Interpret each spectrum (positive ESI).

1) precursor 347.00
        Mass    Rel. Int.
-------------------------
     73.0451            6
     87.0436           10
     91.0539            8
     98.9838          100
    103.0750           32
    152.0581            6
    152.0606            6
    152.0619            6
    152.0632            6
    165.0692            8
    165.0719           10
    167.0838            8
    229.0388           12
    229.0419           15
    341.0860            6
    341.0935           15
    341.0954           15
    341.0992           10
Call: Fragments with one fitting formula: 103.0750 C5H11O2+, 91.0539 C7H7+. Formula: undetermined. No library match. Retention 1.5 min.

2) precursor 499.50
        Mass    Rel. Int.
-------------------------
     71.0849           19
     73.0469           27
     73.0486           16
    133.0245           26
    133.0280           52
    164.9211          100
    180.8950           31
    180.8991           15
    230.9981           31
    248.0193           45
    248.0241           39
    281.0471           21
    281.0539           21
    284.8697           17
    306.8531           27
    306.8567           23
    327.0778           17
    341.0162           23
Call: Likely inorganic or metal-containing ion. A better scan would help confirm this. Confidence 0.78. Retention 1.5 min.

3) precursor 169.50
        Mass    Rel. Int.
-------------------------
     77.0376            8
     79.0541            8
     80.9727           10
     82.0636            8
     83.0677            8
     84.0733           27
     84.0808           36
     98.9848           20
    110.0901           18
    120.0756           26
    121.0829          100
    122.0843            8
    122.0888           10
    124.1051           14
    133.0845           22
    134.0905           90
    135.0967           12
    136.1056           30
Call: Formula: undetermined. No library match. Retention 1.5 min.

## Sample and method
Run details: run type: blank; method: pre-defined method, reversed-phase LC-HRMS
Tags: Network
MassIVE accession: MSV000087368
